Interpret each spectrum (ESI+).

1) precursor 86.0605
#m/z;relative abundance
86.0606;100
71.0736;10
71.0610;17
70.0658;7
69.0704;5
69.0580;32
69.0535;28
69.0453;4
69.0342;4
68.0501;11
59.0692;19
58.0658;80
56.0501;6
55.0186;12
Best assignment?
Ion C4H8NO+, likely [M+H]+ of C4H7NO; structure open. Retention time: 19.8 min.
Peaks:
55.0186: C3H3O+ loss of CH5N
56.0501: C3H6N+ loss of CH2O
58.0658: C3H8N+ loss of CO
68.0501: C4H6N+ loss of H2O
69.0342: C4H5O+ loss of NH3
86.0606: precursor

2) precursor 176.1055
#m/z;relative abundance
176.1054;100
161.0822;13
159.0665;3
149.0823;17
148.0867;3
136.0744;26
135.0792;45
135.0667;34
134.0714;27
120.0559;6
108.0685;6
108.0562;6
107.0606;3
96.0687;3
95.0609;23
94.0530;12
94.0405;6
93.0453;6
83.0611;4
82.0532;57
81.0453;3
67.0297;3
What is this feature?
By mass alone: 134.0714 C7H8N3+, 120.0559 C6H6N3+, 83.0611 C4H7N2+. Retention time: 19.8 min.

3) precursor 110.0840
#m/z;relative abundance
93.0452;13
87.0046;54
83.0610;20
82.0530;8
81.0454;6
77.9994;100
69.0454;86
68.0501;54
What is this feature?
By mass alone: 83.0610 C4H7N2+, 81.0454 C4H5N2+, 69.0454 C3H5N2+, 68.0501 C4H6N+. Retention time: 19.8 min.

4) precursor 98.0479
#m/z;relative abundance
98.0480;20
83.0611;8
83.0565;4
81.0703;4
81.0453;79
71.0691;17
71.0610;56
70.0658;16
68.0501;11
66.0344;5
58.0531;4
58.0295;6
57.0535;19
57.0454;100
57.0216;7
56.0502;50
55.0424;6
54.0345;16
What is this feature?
By mass alone: 81.0453 C4H5N2+, 68.0501 C4H6N+, 58.0295 C2H4NO+, 57.0454 C2H5N2+, 56.0502 C3H6N+, 54.0345 C3H4N+. Retention time: 19.8 min.

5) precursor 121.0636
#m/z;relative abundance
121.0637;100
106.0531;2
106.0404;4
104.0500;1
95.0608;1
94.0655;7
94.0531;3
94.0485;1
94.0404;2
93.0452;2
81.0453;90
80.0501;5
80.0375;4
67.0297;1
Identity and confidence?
By mass alone: 81.0453 C4H5N2+, 80.0501 C5H6N+. Retention time: 19.8 min.

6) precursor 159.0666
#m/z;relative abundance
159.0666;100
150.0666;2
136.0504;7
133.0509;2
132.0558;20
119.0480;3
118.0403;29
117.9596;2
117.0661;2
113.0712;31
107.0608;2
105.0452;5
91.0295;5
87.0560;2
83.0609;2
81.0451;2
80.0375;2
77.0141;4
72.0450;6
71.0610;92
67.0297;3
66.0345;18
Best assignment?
Ion formula C8H7N4+; adduct and structure open. Retention time: 19.8 min.

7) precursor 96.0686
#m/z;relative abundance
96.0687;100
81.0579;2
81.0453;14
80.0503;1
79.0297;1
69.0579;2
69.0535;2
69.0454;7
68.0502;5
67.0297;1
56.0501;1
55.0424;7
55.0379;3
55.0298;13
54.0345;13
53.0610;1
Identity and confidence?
Precursor loses HCN to 69.0579. By mass alone: 81.0453 C4H5N2+, 80.0503 C5H6N+, 69.0454 C3H5N2+, 68.0502 C4H6N+, 67.0297 C3H3N2+, 56.0501 C3H6N+, 55.0298 C2H3N2+, 54.0345 C3H4N+. Retention time: 19.8 min.

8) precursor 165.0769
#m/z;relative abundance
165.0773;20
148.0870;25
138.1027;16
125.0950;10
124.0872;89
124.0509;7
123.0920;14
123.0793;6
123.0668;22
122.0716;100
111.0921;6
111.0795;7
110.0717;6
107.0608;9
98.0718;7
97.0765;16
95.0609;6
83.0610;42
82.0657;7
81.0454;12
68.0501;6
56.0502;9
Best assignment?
Ion C7H9N4O+, likely [M+H]+ of C7H8N4O; structure open. Retention time: 19.8 min.
Peaks:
56.0502: C3H6N+
68.0501: C4H6N+ loss of C3H3N3O
81.0454: C4H5N2+ loss of C3H4N2O
82.0657: C5H8N+ loss of C2HN3O
83.0610: C4H7N2+ loss of C3H2N2O
95.0609: C5H7N2+ loss of C2H2N2O
97.0765: C5H9N2+ loss of C2N2O
98.0718: C4H8N3+ loss of C3HNO
107.0608: C6H7N2+ loss of CH2N2O
110.0717: C5H8N3+ loss of C2HNO
122.0716: C6H8N3+ loss of HNCO
123.0668: C5H7N4+ loss of C2H2O
124.0509: C5H6N3O+ loss of C2H3N
165.0773: precursor

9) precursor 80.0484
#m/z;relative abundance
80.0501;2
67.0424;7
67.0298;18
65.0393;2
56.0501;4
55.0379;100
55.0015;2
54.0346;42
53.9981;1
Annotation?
By mass alone: 54.0346 C3H4N+. Retention time: 19.8 min.

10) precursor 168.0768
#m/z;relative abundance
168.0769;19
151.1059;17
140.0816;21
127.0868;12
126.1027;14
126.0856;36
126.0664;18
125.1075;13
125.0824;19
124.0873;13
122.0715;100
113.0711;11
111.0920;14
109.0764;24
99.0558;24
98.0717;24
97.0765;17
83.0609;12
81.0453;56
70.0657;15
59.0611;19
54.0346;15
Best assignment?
Ion C7H10N3O2+, likely [M+H]+ of C7H9N3O2; structure open. Retention time: 19.8 min.
Chance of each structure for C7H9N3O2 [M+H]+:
2-(4-amino-2-methylpyrimidin-5-yl)acetic acid, Cc1ncc(CC(=O)O)c(N)n1: 17%
Spinacine, O=C(O)C1Cc2[nH]cnc2CN1: 5%
not listed: 78%
Peaks:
54.0346: C3H4N+
59.0611: C2H7N2+
70.0657: C4H8N+ loss of C3H2N2O2
81.0453: C4H5N2+ loss of C3H5NO2
83.0609: C4H7N2+ loss of C3H3NO2
97.0765: C5H9N2+ loss of C2HNO2
98.0717: C4H8N3+ loss of C3H2O2
99.0558: C4H7N2O+ loss of C3H3NO
109.0764: C6H9N2+ loss of CHNO2
113.0711: C5H9N2O+ loss of C2HNO
122.0715: C6H8N3+ loss of CH2O2
124.0873: C6H10N3+ loss of CO2
126.0664: C5H8N3O+ loss of C2H2O
140.0816: C6H10N3O+ loss of CO
168.0769: precursor

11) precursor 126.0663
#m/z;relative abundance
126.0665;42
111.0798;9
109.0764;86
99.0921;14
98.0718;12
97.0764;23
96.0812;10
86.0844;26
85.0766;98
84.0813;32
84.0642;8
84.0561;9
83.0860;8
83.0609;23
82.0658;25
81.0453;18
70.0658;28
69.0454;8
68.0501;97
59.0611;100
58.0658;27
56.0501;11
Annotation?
Ion C5H8N3O+, likely [M+H]+ of C5H7N3O; structure open. Retention time: 19.8 min.
Peaks:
56.0501: C3H6N+ loss of C2H2N2O
58.0658: C3H8N+ loss of C2N2O
59.0611: C2H7N2+ loss of C3HNO
68.0501: C4H6N+ loss of CH2N2O
69.0454: C3H5N2+ loss of C2H3NO
70.0658: C4H8N+ loss of CN2O
81.0453: C4H5N2+ loss of CH3NO
83.0609: C4H7N2+ loss of HNCO
84.0561: C3H6N3+ loss of C2H2O
98.0718: C4H8N3+ loss of CO
126.0665: precursor

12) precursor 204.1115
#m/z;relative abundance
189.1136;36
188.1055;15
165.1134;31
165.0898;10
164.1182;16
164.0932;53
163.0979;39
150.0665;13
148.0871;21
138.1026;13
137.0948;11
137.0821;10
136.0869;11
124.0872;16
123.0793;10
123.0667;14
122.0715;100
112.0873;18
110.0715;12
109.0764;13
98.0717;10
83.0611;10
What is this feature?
By mass alone: 164.1182 C9H14N3+, 148.0871 C8H10N3+, 138.1026 C7H12N3+, 136.0869 C7H10N3+, 124.0872 C6H10N3+, 122.0715 C6H8N3+, 112.0873 C5H10N3+, 110.0715 C5H8N3+, 109.0764 C6H9N2+, 98.0717 C4H8N3+, 83.0611 C4H7N2+. Retention time: 19.8 min.

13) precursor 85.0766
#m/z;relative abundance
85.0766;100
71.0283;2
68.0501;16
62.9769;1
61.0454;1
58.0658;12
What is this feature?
Precursor loses NH3 to 68.0501, HCN to 58.0658. Tentative formulas, best first: C4H9N2+ (score 0.72, explains 67%). If right, neutral C4H8N2, [M+H]+. If C4H9N2+: peaks explained: 68.0501 C4H6N+, 58.0658 C3H8N+. Retention time: 19.9 min.

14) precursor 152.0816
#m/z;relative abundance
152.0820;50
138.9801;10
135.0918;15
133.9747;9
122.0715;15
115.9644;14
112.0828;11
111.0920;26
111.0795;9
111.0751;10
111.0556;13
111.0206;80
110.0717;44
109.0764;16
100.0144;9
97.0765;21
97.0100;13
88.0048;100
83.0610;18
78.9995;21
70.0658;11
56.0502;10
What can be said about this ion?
Ion formula C7H10N3O+; adduct and structure open. A better scan would help confirm this. Retention time: 19.9 min.

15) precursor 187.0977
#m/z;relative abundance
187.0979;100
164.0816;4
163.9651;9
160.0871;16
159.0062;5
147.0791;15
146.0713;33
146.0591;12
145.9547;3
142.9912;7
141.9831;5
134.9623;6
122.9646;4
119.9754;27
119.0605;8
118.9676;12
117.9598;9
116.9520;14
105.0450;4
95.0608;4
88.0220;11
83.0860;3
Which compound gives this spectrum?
Tentative composition C10H11N4+. Retention time: 19.9 min.

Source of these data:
Instrument: Q Exactive
This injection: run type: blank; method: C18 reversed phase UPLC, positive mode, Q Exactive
Project: Massive Cotton pos gutcontent faeces
